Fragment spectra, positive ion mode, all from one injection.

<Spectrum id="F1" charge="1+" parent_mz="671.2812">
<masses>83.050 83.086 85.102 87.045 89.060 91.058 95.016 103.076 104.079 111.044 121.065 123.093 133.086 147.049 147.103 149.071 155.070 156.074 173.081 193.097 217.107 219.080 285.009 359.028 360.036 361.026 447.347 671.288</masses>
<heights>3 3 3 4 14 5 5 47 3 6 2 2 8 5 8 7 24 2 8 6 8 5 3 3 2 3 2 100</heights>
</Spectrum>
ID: By mass alone: 123.093 C7H11N2+, 89.060 C4H9O2+, 87.045 C4H7O2+, 85.102 C6H13+, 83.086 C6H11+. Commonly read as 89.060 (polyethylene glycol unit), though other structures fit. tR 7.3 min.

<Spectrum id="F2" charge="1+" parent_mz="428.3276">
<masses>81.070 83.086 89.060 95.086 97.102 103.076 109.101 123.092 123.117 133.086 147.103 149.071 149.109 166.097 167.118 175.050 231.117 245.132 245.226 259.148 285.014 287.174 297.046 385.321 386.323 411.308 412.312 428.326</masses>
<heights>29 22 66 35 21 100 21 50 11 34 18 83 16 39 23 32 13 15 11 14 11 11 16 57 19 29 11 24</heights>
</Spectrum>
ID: Mass differences fit HNCO to 385.321. By mass alone: 97.102 C7H13+, 89.060 C4H9O2+, 83.086 C6H11+. Commonly read as 89.060 (polyethylene glycol unit), though other structures fit. tR 7.3 min.

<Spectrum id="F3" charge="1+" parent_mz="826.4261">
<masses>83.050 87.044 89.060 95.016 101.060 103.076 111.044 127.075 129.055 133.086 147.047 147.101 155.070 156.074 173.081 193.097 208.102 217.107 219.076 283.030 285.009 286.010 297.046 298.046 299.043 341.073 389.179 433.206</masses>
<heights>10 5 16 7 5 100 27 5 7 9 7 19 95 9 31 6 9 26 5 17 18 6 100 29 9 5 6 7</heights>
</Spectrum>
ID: By mass alone: 89.060 C4H9O2+, 87.044 C4H7O2+. Commonly read as 89.060 (polyethylene glycol unit), though other structures fit. tR 7.3 min.

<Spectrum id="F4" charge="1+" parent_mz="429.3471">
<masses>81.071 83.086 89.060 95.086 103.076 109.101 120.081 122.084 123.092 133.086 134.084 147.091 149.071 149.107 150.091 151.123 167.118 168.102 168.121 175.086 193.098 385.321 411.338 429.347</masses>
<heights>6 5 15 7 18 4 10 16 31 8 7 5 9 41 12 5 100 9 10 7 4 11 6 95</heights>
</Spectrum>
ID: C27H45N2O2+; most likely C27H44N2O2 as [M+H]+. No structure assigned. tR 7.4 min.

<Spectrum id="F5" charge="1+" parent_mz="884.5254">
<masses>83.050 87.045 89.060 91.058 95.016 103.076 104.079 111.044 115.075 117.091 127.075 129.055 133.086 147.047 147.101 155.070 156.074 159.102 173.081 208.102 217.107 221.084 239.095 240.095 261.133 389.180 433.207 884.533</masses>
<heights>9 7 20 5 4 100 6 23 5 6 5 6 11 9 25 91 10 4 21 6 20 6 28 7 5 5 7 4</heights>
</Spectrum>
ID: By mass alone: 89.060 C4H9O2+, 87.045 C4H7O2+. Commonly read as 89.060 (polyethylene glycol unit), though other structures fit. tR 7.4 min.

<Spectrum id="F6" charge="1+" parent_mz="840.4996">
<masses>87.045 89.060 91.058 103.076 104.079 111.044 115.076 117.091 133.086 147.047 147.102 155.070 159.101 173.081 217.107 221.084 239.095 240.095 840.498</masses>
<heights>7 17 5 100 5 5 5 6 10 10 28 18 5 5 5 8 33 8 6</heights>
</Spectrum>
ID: By mass alone: 89.060 C4H9O2+, 87.045 C4H7O2+. Commonly read as 89.060 (polyethylene glycol unit), though other structures fit. tR 7.4 min.

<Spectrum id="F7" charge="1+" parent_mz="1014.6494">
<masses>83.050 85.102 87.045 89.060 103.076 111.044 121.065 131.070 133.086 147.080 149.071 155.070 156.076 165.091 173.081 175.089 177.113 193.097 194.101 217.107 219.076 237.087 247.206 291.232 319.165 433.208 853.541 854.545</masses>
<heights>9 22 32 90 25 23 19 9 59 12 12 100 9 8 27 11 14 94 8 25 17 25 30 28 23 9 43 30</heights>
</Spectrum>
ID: By mass alone: 89.060 C4H9O2+, 87.045 C4H7O2+, 85.102 C6H13+. Commonly read as 89.060 (polyethylene glycol unit), though other structures fit. tR 7.4 min.

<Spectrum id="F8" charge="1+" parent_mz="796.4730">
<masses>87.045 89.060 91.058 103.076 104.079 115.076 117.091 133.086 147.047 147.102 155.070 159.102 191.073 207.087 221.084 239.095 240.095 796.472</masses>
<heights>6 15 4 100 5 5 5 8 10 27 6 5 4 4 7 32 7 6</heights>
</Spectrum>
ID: By mass alone: 89.060 C4H9O2+, 87.045 C4H7O2+. Commonly read as 89.060 (polyethylene glycol unit), though other structures fit. tR 7.5 min.

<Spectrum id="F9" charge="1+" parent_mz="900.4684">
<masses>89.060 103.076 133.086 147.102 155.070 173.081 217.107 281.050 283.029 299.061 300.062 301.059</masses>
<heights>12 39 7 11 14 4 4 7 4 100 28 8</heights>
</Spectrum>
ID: Reads as siloxane background ion. tR 7.5 min.

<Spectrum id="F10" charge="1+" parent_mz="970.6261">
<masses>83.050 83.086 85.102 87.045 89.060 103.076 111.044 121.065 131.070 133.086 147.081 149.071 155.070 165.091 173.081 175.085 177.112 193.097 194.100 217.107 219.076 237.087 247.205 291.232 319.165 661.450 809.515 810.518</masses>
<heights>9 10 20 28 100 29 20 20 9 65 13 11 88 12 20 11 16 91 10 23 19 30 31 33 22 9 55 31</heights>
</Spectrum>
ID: By mass alone: 89.060 C4H9O2+, 87.045 C4H7O2+, 85.102 C6H13+, 83.086 C6H11+. Commonly read as 89.060 (polyethylene glycol unit), though other structures fit. tR 7.5 min.

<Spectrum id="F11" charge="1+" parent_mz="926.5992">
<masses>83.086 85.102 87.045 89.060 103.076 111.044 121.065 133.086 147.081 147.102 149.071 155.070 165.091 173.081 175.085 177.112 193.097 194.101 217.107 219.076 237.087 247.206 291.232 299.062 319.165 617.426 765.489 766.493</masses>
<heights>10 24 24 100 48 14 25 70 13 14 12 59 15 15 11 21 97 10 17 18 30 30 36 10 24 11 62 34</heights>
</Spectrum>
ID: By mass alone: 89.060 C4H9O2+, 87.045 C4H7O2+, 85.102 C6H13+, 83.086 C6H11+. Commonly read as 89.060 (polyethylene glycol unit), though other structures fit. tR 7.5 min.

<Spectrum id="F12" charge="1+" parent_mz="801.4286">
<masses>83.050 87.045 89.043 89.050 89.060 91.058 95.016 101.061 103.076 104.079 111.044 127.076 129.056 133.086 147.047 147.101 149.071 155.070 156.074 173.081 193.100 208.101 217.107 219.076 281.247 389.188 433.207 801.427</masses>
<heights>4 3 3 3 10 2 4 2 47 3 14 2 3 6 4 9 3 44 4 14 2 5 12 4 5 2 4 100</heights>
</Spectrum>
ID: By mass alone: 89.060 C4H9O2+, 87.045 C4H7O2+. Commonly read as 89.060 (polyethylene glycol unit), though other structures fit. tR 7.5 min.

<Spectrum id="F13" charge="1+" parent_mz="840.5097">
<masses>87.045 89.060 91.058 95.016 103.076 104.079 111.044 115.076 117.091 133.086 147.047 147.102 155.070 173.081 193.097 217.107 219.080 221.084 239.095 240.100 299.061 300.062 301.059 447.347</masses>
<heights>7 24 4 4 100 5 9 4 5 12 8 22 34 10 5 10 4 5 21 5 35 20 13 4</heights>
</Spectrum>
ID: By mass alone: 89.060 C4H9O2+, 87.045 C4H7O2+. Commonly read as 89.060 (polyethylene glycol unit), though other structures fit. tR 7.5 min.

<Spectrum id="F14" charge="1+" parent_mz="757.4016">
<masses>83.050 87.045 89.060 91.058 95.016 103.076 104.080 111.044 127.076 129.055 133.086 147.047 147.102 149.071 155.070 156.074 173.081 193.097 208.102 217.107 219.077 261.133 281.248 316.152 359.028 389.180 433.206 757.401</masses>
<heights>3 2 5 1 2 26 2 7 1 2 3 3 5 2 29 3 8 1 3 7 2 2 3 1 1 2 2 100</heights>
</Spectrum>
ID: By mass alone: 89.060 C4H9O2+, 87.045 C4H7O2+. Commonly read as 89.060 (polyethylene glycol unit), though other structures fit. tR 7.5 min.

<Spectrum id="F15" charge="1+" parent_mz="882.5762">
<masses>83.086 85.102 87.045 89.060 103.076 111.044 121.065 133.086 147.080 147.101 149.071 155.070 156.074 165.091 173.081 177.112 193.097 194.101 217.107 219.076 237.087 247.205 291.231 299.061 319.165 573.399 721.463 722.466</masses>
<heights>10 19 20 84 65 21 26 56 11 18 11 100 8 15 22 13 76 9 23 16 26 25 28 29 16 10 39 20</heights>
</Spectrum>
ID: Best ion formula, uncertain: C44H84NO16+. tR 7.5 min.

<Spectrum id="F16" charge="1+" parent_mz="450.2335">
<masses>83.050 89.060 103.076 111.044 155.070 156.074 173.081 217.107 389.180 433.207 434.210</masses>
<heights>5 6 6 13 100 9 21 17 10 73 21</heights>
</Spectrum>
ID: Mass differences fit NH3 to 433.207. Likely 1,4,7,14,17,20-hexaoxacyclohexacosane-8,13,21,26-tetrone, O=C1CCCCC(=O)OCCOCCOC(=O)CCCCC(=O)OCCOCCO1 (C20H32O10, [M+NH4]+). Likely class: Carboxylic acids and derivatives. tR 7.5 min.
Structure candidates for C20H32O10 [M+NH4]+, most likely first: 74% 1,4,7,14,17,20-hexaoxacyclohexacosane-8,13,21,26-tetrone, O=C1CCCCC(=O)OCCOCCOC(=O)CCCCC(=O)OCCOCCO1; 26% not listed

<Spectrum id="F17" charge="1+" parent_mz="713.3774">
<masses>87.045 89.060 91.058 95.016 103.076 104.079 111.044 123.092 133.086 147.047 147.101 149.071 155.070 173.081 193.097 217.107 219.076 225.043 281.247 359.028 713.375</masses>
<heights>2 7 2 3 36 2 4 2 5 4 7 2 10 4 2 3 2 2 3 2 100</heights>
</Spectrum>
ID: By mass alone: 89.060 C4H9O2+, 87.045 C4H7O2+. Commonly read as 89.060 (polyethylene glycol unit), though other structures fit. tR 7.6 min.

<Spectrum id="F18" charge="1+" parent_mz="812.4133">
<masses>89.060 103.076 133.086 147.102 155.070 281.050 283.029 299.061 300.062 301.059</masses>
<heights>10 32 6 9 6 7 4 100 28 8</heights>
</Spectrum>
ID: Reads as siloxane background ion. tR 7.6 min.

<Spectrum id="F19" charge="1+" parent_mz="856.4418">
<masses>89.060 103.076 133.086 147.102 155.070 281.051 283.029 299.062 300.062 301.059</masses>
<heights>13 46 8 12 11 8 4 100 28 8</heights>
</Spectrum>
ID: Reads as siloxane background ion. tR 7.6 min.

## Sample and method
Species: Homo sapiens
Acquired on: Q Exactive
Study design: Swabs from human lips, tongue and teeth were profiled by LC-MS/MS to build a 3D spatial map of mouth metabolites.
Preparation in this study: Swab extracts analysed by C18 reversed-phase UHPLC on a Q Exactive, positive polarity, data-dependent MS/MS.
Method: C18 RP-UHPLC, Q Exactive, positive mode
Material: mouth swab
Dataset: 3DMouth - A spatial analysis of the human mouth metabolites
